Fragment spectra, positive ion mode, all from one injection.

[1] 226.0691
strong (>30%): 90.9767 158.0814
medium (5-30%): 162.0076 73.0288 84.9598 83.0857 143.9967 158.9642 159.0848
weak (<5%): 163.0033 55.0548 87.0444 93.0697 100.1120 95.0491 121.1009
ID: Ion formula probably C8H13NNaO5+. This ion alone may not settle the call. Observed at 3.2 min.

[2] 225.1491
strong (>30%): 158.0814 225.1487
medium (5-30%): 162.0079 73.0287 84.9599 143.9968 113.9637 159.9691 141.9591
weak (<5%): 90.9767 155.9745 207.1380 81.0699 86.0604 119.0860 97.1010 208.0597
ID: Ion formula probably C13H21O3+. A better scan would help confirm this. Some main peaks are unassigned, so the spectrum may be mixed. Observed at 3.2 min.

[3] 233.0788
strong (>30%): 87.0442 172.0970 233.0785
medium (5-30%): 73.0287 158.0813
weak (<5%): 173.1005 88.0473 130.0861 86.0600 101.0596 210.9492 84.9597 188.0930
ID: C11H14NaO4+; most likely C11H14O4 as [M+Na]+. No structure assigned. A better scan would help confirm this. Observed at 3.2 min.
Peaks:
m/z 73.0287 C3H5O2+
m/z 87.0442 C4H7O2+
m/z 233.0785 precursor

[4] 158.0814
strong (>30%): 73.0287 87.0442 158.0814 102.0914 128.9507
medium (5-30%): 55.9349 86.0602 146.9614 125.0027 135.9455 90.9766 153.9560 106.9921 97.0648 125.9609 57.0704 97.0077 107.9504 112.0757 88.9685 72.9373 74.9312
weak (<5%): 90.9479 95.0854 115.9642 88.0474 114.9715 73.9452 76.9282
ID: Ion formula probably C7H12NO3+. Observed at 3.2 min.
Peaks:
m/z 57.0704 C4H9+
m/z 73.0287 C3H5O2+
m/z 86.0602 C4H8NO+
m/z 87.0442 C4H7O2+
m/z 97.0648 C6H9O+
m/z 102.0914 C5H12NO+
m/z 112.0757 C6H10NO+
m/z 158.0814 precursor

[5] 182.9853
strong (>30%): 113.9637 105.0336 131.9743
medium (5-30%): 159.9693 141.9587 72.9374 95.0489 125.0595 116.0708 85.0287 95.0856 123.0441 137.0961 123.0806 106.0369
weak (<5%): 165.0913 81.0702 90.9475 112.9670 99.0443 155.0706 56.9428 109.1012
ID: Likely inorganic or metal-containing ion. Observed at 3.2 min.

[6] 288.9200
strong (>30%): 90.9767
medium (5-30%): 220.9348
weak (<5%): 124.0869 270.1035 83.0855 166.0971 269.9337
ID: Likely inorganic or metal-containing ion. A better scan would help confirm this. Observed at 3.2 min.

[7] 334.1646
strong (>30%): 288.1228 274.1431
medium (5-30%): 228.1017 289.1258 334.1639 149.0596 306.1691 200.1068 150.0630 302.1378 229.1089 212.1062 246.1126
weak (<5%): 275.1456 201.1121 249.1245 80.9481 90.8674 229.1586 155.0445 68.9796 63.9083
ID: C18H24NO5+; most likely C18H23NO5 as [M+H]+. No structure assigned. Observed at 3.2 min.
Peaks:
m/z 149.0596 C9H9O2+
m/z 200.1068 C13H14NO+
m/z 212.1062 C14H14NO+
m/z 228.1017 C14H14NO2+
m/z 246.1126 C14H16NO3+
m/z 274.1431 C16H20NO3+
m/z 288.1228 C16H18NO4+
m/z 302.1378 C17H20NO4+
m/z 306.1691 C17H24NO4+
m/z 334.1639 precursor

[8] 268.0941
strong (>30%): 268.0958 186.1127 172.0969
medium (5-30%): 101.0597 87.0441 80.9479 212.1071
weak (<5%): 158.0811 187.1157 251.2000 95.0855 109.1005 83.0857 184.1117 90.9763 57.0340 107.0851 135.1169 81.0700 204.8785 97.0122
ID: Ion formula probably C14H15NNaO3+. This ion alone may not settle the call. Observed at 3.2 min.

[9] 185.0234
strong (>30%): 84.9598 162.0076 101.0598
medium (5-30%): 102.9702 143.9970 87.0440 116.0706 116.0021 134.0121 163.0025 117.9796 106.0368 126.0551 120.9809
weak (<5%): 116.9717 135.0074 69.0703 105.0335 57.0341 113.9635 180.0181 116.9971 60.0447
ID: Probably not a sample metabolite as such: calcium adduct ion, CaC5H9N2O3+. Observed at 3.3 min.

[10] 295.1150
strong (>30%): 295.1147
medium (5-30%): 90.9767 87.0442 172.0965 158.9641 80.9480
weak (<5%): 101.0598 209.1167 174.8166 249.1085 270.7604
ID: Ion formula probably C13H20NaO6+. This ion alone may not settle the call. Observed at 3.3 min.

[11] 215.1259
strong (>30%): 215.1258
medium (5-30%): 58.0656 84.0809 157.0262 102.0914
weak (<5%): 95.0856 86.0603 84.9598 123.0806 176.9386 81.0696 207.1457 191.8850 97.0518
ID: Small ions: 84.0809 C5H10N+, 81.0696 C6H9+, 58.0656 C3H8N+. Possible markers: 84.0809 (lysine or pipecolate immonium). No confident formula. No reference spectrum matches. Observed at 3.3 min.

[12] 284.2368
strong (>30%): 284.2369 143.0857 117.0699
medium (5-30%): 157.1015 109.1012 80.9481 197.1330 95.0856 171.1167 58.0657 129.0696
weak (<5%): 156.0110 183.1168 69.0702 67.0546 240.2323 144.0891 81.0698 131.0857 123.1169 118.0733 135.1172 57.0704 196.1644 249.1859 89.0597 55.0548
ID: C20H30N+; most likely C20H29N as [M+H]+. No structure assigned. Observed at 3.3 min.
Peaks:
m/z 58.0657 C3H8N+
m/z 67.0546 C5H7+
m/z 69.0702 C5H9+
m/z 81.0698 C6H9+
m/z 95.0856 C7H11+
m/z 109.1012 C8H13+
m/z 117.0699 C9H9+
m/z 123.1169 C9H15+
m/z 129.0696 C10H9+
m/z 131.0857 C10H11+
m/z 143.0857 C11H11+
m/z 157.1015 C12H13+
m/z 171.1167 C13H15+
m/z 183.1168 C14H15+
m/z 197.1330 C15H17+
m/z 284.2369 precursor
Candidates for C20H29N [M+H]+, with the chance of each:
CN(C)CCC=C1c2ccccc2CCC2CCCCC12 (0.28)
none of these (0.72)

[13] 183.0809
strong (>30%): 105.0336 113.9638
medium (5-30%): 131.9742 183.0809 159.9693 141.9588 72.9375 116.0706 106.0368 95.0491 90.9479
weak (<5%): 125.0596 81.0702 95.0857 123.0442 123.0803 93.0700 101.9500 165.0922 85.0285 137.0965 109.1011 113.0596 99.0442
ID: Best structure, with high confidence: Benzophenone, O=C(c1ccccc1)c1ccccc1 (C13H10O, [M+H]+). Some main peaks are unassigned, so the spectrum may be mixed. Observed at 3.4 min.

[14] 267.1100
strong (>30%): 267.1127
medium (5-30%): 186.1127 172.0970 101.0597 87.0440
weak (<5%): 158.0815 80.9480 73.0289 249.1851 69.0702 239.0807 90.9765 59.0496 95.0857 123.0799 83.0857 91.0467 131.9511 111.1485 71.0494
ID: Small ions: 158.0815 C7H12NO3+, 95.0857 C7H11+, 87.0440 C4H7O2+, 73.0289 C3H5O2+, 69.0702 C5H9+, 59.0496 C3H7O+. No confident formula. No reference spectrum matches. Observed at 3.4 min.

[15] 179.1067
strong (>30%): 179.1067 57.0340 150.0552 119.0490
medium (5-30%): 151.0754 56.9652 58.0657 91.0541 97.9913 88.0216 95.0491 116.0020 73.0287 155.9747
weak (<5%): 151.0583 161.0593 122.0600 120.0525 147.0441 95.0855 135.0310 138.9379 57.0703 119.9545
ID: C11H15O2+; most likely C11H14O2 as [M+H]+. No structure assigned. Observed at 3.4 min.
Peaks:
m/z 57.0340 C3H5O+
m/z 73.0287 C3H5O2+
m/z 91.0541 C7H7+
m/z 95.0491 C6H7O+
m/z 119.0490 C8H7O+
m/z 151.0754 C9H11O2+
m/z 179.1067 precursor
Candidates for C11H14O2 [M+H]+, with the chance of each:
1-(4-ethoxyphenyl)propan-1-one, CCOc1ccc(C(=O)CC)cc1 (0.18)
none of these (0.82)

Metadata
Organism or sample type: Homo sapiens
Instrument: Q Exactive
Extract: ethanol-water (9:1)
Run type: standard
Method: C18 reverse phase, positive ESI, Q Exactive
